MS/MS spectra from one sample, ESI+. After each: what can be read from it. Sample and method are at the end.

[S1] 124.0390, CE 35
53.0382 [0.06] [C4H5+ loss of C2HNO2]
55.0496 [0.04]
56.9779 [0.05]
68.0492 [0.05] [C4H6N+ loss of C2O2]
80.0491 [0.43] [C5H6N+ loss of CO2]
83.0601 [0.08]
96.0439 [0.41] [C5H6NO+ loss of CO]
124.0387 [1.00] [C6H6NO2+ (precursor)]
Interpretation: Likely nicotinic acid, O=C(O)c1cccnc1 (C6H5NO2, [M+H]+). Class: Pyridines and derivatives. The spectrum may be mixed. Retention 2.9 min.
Structure candidates for C6H5NO2 [M+H]+, most likely first: nicotinic acid, O=C(O)c1cccnc1 (0.73); Isonicotinic acid, O=C(O)c1ccncc1 (0.07); 1,4-dihydrofuro[3,4-b]pyrrol-6-one, O=C1OCc2cc[nH]c21 (0.03); something else (0.17)

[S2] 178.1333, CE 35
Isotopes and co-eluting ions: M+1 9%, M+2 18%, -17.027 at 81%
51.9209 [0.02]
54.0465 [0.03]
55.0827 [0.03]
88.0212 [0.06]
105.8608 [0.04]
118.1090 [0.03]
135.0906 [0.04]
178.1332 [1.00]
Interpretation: Ion formula C10H16N3+; adduct and structure open. A better scan would help confirm this. Retention 2.9 min.

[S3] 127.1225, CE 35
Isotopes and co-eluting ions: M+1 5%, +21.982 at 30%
55.0540 [0.02] [C4H7+ loss of C3H8N2]
71.0600 [0.02] [C3H7N2+ loss of C4H8]
84.0678 [0.21]
85.0756 [0.44] [C4H9N2+ loss of C3H6]
95.9426 [0.02]
97.0755 [0.08] [C5H9N2+ loss of C2H6]
98.0833 [0.04]
127.1224 [1.00] [C7H15N2+ (precursor)]
Interpretation: Tentatively 2-butyl-4,5-dihydro-1H-imidazole, CCCCC1=NCCN1 (C7H14N2, [M+H]+). Retention 2.9 min.
Structure candidates for C7H14N2 [M+H]+, most likely first: 2-butyl-4,5-dihydro-1H-imidazole, CCCCC1=NCCN1 (0.53); 4-butyl-2,3-dihydro-1H-imidazole, CCCCC1=CNCN1 (0.05); something else (0.42)

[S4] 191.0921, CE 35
52.9779 [0.09]
62.0952 [0.10]
73.9318 [0.09]
81.0443 [0.46] [C4H5N2+]
108.0551 [0.49] [C5H6N3+ loss of C4H5NO]
108.9038 [0.16]
148.0863 [0.09] [C8H10N3+ loss of HNCO]
191.0920 [1.00] [C9H11N4O+ (precursor)]
Interpretation: Ion C9H11N4O+, likely [M+H]+ of C9H10N4O; structure open. The spectrum may be mixed. Retention 2.9 min.

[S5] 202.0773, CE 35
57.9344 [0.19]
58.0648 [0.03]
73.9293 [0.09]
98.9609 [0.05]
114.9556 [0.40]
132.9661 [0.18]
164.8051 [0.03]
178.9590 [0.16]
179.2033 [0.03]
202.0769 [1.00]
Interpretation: Reads as inorganic or metal-containing ion. The spectrum may be mixed. Retention 2.9 min.

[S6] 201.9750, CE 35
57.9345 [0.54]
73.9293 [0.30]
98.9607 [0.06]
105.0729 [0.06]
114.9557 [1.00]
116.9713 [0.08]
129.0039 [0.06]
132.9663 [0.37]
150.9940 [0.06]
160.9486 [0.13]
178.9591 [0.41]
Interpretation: Reads as inorganic or metal-containing ion. Retention 2.9 min.

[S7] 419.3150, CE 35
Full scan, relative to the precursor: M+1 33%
71.0852 [0.40] [C5H11+]
85.1007 [0.20] [C6H13+]
89.0594 [0.07]
119.0863 [0.06]
149.0227 [1.00] [C8H5O3+]
212.2364 [0.06]
275.2870 [0.06]
320.7779 [0.07]
388.1019 [0.07]
Interpretation: Ion C26H43O4+, likely [M+H]+ of C26H42O4; structure open. Class: Benzene and substituted derivatives. Retention 2.9 min.
Structure candidates for C26H42O4 [M+H]+, most likely first: Diisononyl phthalate, CC(C)CCCCCCOC(=O)c1ccccc1C(=O)OCCCCCCC(C)C (0.30); Bis(3,5,5-trimethylhexyl) phthalate, CC(CCOC(=O)c1ccccc1C(=O)OCCC(C)CC(C)(C)C)CC(C)(C)C (0.05); bis(2,4-dimethylheptyl) benzene-1,2-dicarboxylate, CCCC(C)CC(C)COC(=O)c1ccccc1C(=O)OCC(C)CC(C)CCC (0.03); something else (0.62)

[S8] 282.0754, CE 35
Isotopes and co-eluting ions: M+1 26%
67.8950 [0.07]
134.0958 [0.13]
184.0135 [0.06]
237.2584 [0.07]
258.1306 [0.06]
264.0645 [1.00] [C16H10NO3+ loss of H2O]
282.0750 [0.15] [C16H12NO4+ (precursor)]
Interpretation: Ion formula probably C16H12NO4+. A better scan would help confirm this. Retention 2.9 min.

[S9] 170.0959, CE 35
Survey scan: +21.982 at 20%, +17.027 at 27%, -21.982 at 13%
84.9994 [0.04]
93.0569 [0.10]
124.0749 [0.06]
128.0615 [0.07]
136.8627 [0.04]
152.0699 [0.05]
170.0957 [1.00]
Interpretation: Ion formula C12H12N+; adduct and structure open. Retention 2.9 min.

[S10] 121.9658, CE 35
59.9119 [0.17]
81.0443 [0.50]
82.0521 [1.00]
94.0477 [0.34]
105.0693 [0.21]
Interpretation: Unassigned. The spectrum may be mixed. Retention 2.9 min.

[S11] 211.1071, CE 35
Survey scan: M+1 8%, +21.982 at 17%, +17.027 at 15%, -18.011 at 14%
60.9211 [0.14]
70.0647 [0.22] [C4H8N+]
86.0595 [0.17] [C4H8NO+]
95.9178 [0.16]
150.0237 [0.13]
165.1015 [0.20] [C9H13N2O+ loss of CH2O2]
211.1072 [1.00] [C10H15N2O3+ (precursor)]
Interpretation: Ion formula probably C10H15N2O3+. Retention 2.9 min.
Structure candidates for C10H14N2O3 [M+H]+, most likely first: Cyclic-Pro-hyp, O=C1C2CC(O)CN2C(=O)C2CCCN12 (0.20); 9-cyclopropyl-2-oxa-6,9-diazaspiro[4.5]decane-7,10-dione, O=C1CN(C2CC2)C(=O)C2(CCOC2)N1 (0.07); Pelopurin A, O=C1C2CCCN2C(=O)C2(O)CCCN12 (0.05); something else (0.68)

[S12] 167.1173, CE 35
68.0492 [0.12] [C4H6N+ loss of C5H9NO]
70.9117 [0.09]
82.9504 [0.11]
84.9592 [0.23]
92.0714 [0.12]
107.0599 [0.18] [C6H7N2+ loss of C3H8O]
109.0755 [0.85] [C6H9N2+ loss of C3H6O]
113.1497 [0.11]
138.9179 [0.11]
148.9700 [0.10]
167.1172 [1.00] [C9H15N2O+ (precursor)]
Interpretation: Ion formula probably C9H15N2O+. The spectrum may be mixed. Retention 2.9 min.

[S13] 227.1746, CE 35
55.0539 [0.76] [C4H7+]
56.0491 [0.73] [C3H6N+]
70.0648 [0.73] [C4H8N+]
100.1116 [1.00] [C6H14N+]
206.9213 [0.62]
227.1748 [0.93] [C12H23N2O2+ (precursor)]
Interpretation: Ion C12H23N2O2+, likely [M+H]+ of C12H22N2O2; structure open. The spectrum may be mixed. Retention 2.9 min.

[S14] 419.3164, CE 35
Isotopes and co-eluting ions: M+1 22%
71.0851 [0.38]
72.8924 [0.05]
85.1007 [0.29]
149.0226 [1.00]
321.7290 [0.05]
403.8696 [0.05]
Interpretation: Unknown. Retention 2.9 min.

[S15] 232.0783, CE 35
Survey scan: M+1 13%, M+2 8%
60.0881 [0.03]
114.0544 [0.03]
157.0372 [0.03]
161.8383 [0.03]
174.1269 [0.03]
190.0313 [0.23] [C10H8NOS+ loss of C3H6]
191.0392 [0.07] [C10H9NOS+•]
232.0782 [1.00] [C13H14NOS+ (precursor)]
Interpretation: Ion formula C13H14NOS+; adduct and structure open. A better scan would help confirm this. Retention 2.9 min.

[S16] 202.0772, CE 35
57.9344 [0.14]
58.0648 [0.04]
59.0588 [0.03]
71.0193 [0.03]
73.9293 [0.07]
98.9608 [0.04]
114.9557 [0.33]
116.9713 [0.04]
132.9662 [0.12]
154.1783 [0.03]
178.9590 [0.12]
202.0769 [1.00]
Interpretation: Reads as inorganic or metal-containing ion. The spectrum may be mixed. Retention 2.9 min.

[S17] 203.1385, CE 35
55.0539 [0.60] [C4H7+]
73.9209 [0.53]
85.0393 [0.63] [C3H5N2O+]
109.0757 [0.54] [C6H9N2+ loss of C3H10O3]
142.1218 [1.00] [C8H16NO+ loss of CH3NO2]
161.0699 [0.69]
178.0297 [0.54]
194.2259 [0.60]
203.1387 [0.64] [C9H19N2O3+ (precursor)]
Interpretation: Ion formula probably C9H19N2O3+. The spectrum may be mixed. Retention 2.9 min.

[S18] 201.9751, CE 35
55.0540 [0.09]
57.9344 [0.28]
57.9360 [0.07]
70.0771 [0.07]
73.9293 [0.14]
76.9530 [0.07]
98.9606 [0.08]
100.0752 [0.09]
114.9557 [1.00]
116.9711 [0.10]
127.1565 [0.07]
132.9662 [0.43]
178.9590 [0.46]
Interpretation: Reads as inorganic or metal-containing ion. The spectrum may be mixed. Retention 2.9 min.

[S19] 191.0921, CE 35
57.0658 [0.08]
81.0443 [0.40] [C4H5N2+]
87.0890 [0.07]
108.0551 [0.41] [C5H6N3+ loss of C4H5NO]
191.0920 [1.00] [C9H11N4O+ (precursor)]
Interpretation: Ion C9H11N4O+, likely [M+H]+ of C9H10N4O; structure open. Retention 2.9 min.

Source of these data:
Sample origin: Homo sapiens
Mass spectrometer: Obitrap ID-X Tribrid
Clinical group: deceased body donor
Time: 219 days post-mortem
Material: tibial bone
Method: HILIC, positive ESI, metabolomics
Decomposition stage: Skeletonised
Project: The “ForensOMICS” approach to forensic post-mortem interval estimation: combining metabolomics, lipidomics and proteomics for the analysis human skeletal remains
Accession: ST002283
